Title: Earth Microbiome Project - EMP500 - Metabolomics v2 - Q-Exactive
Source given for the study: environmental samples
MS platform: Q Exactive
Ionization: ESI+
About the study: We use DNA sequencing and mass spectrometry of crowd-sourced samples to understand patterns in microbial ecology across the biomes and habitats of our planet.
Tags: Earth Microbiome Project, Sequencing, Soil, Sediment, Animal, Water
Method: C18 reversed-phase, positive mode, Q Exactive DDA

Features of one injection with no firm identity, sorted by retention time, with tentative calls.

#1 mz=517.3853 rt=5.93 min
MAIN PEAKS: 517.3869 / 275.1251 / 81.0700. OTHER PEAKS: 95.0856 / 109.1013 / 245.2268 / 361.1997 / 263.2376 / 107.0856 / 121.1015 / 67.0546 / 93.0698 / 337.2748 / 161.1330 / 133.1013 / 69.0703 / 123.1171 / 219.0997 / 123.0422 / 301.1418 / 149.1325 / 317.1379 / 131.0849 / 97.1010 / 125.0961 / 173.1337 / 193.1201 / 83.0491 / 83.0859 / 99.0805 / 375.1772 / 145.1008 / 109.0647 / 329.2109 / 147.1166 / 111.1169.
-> By mass alone: 149.1325 C11H17+, 147.1166 C11H15+, 145.1008 C11H13+, 133.1013 C10H13+, 125.0961 C8H13O+, 123.1171 C9H15+, 121.1015 C9H13+, 111.1169 C8H15+, 109.1013 C8H13+, 109.0647 C7H9O+, 107.0856 C8H11+, 99.0805 C6H11O+, 97.1010 C7H13+, 95.0856 C7H11+, 93.0698 C7H9+, 83.0859 C6H11+, 83.0491 C5H7O+, 81.0700 C6H9+, 69.0703 C5H9+, 67.0546 C5H7+. Formula: undetermined. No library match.

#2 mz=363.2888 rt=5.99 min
MAIN PEAKS: 209.1171 [C12H17O3+] / 121.1011 [C9H13+] / 125.0596 [C7H9O2+] / 149.1324 [C11H17+]. OTHER PEAKS: 107.0855 [C8H11+] / 95.0855 [C7H11+] / 175.1480 [C13H19+] / 109.1011 [C8H13+] / 133.1011 [C10H13+] / 81.0700 [C6H9+] / 127.1117 [C8H15O+] / 69.0702 [C5H9+] / 173.1325 [C13H17+] / 135.1165 [C10H15+] / 119.0855 [C9H11+] / 93.0699 [C7H9+] / 191.1065 [C12H15O2+] / 209.1529 [C13H21O2+] / 163.1113 [C11H15O+] / 147.1169 [C11H15+] / 97.0648 [C6H9O+] / 105.0699 [C8H9+] / 145.1012 [C11H13+] / 139.1116 [C9H15O+] / 155.1064 [C9H15O2+] / 149.0959 [C10H13O+] / 151.1115 [C10H15O+] / 191.1428 [C13H19O+] / 111.1168 [C8H15+] / 123.0802 [C8H11O+] / 167.1430 [C11H19O+] / 197.1172 [C11H17O3+] / 111.0802 [C7H11O+] / 99.0804 [C6H11O+] / 71.0494 [C4H7O+] / 99.0440 [C5H7O2+].
-> Best ion formula, uncertain: C23H39O3+. A better scan would help confirm this. (p = 0.75)

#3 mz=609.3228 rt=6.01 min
MAIN PEAKS: 609.3220 [C30H50NaO11+ (precursor)] / 125.0961 [C8H13O+] / 421.2168 / 97.1012 [C7H13+] / 211.0939 [C9H16NaO4+] / 227.1279 [C12H19O4+] / 189.1117 [C9H17O4+] / 195.0995 [C9H16NaO3+] / 109.1013 [C8H13+] / 67.0546 [C5H7+] / 437.2137 [C21H34NaO8+] / 107.0854 [C8H11+]. OTHER PEAKS: 81.0700 [C6H9+] / 83.0855 [C6H11+] / 95.0854 [C7H11+] / 55.0547 [C4H7+] / 93.0698 [C7H9+] / 79.0546 [C6H7+] / 153.0906 [C9H13O2+] / 171.1020 [C9H15O3+] / 135.1164 [C10H15+] / 135.0806 [C9H11O+] / 59.0496 [C3H7O+] / 119.0858 [C9H11+] / 121.1013 [C9H13+] / 133.1006 [C10H13+] / 123.0413 [C5H8NaO2+] / 69.0339 [C4H5O+] / 149.1315 [C11H17+] / 97.0646 [C6H9O+] / 418.7236 / 386.9750 / 60.0558 / 110.0465 / 330.8078 / 59.0541.
-> Best ion formula, uncertain: C30H50NaO11+.

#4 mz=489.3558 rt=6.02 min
MAIN PEAKS: 489.3573 [C30H49O5+ (precursor)]. OTHER PEAKS: 471.3465 [C30H47O4+ loss of H2O] / 107.0856 [C8H11+] / 109.1012 [C8H13+] / 93.0700 [C7H9+] / 95.0856 [C7H11+] / 125.0960 [C8H13O+] / 317.1739 [C19H25O4+] / 121.1010 [C9H13+] / 127.1116 [C8H15O+] / 163.1120 [C11H15O+] / 81.0701 [C6H9+] / 211.0944 / 147.1170 [C11H15+] / 119.0859 [C9H11+] / 301.1776 / 59.0497 [C3H7O+] / 133.1016 [C10H13+] / 105.0702 [C8H9+] / 135.1172 [C10H15+] / 149.0966 [C10H13O+] / 71.0496 [C4H7O+] / 69.0703 [C5H9+] / 123.0806 [C8H11O+] / 123.1169 [C9H15+] / 95.0494 [C6H7O+] / 453.3385 / 159.1176 [C12H15+] / 145.1014 [C11H13+] / 109.0648 [C7H9O+] / 97.0651 [C6H9O+] / 135.0809 [C9H11O+] / 161.1324 [C12H17+] / 149.1333 [C11H17+] / 161.0963 [C11H13O+] / 111.0803 [C7H11O+].
-> Best ion formula, uncertain: C30H49O5+. A better scan would help confirm this. (p = 0.80)

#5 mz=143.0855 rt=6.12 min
MAIN PEAKS: 143.0856 [C11H11+ (precursor)] / 128.0619 [C10H8+•]. OTHER PEAKS: 71.0487 / 97.1011 / 107.0854 / 85.0648 / 125.0960 / 55.0539 [C4H7+ loss of C7H4] / 83.0855 / 115.0541 [C9H7+ loss of C2H4] / 141.0695 / 79.0180 / 83.0492 / 88.0230 / 57.0695 / 81.0693 / 69.0694 / 73.0643 / 69.0331.
-> Composition C11H11+; not identified further. A better scan would help confirm this. (p = 0.97)

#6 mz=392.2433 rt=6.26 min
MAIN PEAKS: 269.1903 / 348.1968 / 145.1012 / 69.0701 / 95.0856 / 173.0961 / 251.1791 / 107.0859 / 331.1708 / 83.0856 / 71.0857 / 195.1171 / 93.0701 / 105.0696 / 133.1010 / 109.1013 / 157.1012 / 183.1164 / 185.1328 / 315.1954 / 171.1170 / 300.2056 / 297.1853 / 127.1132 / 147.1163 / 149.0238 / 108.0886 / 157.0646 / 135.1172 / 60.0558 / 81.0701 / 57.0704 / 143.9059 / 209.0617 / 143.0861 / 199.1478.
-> By mass alone: 171.1170 C13H15+, 157.1012 C12H13+, 147.1163 C11H15+, 145.1012 C11H13+, 135.1172 C10H15+, 133.1010 C10H13+, 109.1013 C8H13+, 107.0859 C8H11+, 105.0696 C8H9+, 95.0856 C7H11+, 93.0701 C7H9+, 83.0856 C6H11+, 81.0701 C6H9+, 71.0857 C5H11+, 69.0701 C5H9+. Formula: undetermined. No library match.

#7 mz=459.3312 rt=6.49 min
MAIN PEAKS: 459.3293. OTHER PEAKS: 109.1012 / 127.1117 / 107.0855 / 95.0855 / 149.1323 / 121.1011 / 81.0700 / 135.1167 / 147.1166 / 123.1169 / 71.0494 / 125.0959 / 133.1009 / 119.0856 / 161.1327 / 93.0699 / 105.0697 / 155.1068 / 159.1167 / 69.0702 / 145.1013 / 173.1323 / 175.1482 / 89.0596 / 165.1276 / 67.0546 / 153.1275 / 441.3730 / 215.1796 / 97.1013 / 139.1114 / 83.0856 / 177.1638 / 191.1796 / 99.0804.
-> Ranked ion formulas (unconfirmed): C25H47O7+ 0.88. Top candidate: [M+H]+ of C25H46O7. Assuming C25H47O7+: main product ions: 215.1796 C16H23+, 191.1796 C14H23+, 177.1638 C13H21+, 175.1482 C13H19+, 173.1323 C13H17+, 165.1276 C11H17O+, 161.1327 C12H17+, 159.1167 C12H15+, 155.1068 C9H15O2+, 153.1275 C10H17O+, 149.1323 C11H17+, 147.1166 C11H15+, 145.1013 C11H13+, 139.1114 C9H15O+, 135.1167 C10H15+, 133.1009 C10H13+, 127.1117 C8H15O+, 125.0959 C8H13O+, 123.1169 C9H15+, 121.1011 C9H13+, 119.0856 C9H11+, 109.1012 C8H13+, 107.0855 C8H11+, 105.0697 C8H9+, 99.0804 C6H11O+, 97.1013 C7H13+, 95.0855 C7H11+, 93.0699 C7H9+, 83.0856 C6H11+, 81.0700 C6H9+, 71.0494 C4H7O+, 69.0702 C5H9+, 67.0546 C5H7+. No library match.

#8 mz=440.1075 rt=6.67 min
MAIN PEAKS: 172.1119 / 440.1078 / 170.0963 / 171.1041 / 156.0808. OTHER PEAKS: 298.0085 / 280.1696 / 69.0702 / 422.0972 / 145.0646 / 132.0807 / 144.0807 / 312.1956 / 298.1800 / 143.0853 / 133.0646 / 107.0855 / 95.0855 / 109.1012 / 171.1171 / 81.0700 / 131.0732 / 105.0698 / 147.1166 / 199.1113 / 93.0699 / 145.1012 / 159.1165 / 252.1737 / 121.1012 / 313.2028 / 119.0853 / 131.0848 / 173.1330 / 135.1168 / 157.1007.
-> Precursor loses H2O to 422.0972. By mass alone: 172.1119 C12H14N+, 170.0963 C12H12N+, 156.0808 C11H10N+, 144.0807 C10H10N+, 143.0853 C11H11+, 132.0807 C9H10N+, 109.1012 C8H13+, 107.0855 C8H11+, 95.0855 C7H11+, 69.0702 C5H9+. Ranked ion formulas (unconfirmed): C21H18N3O8+ 0.09. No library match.
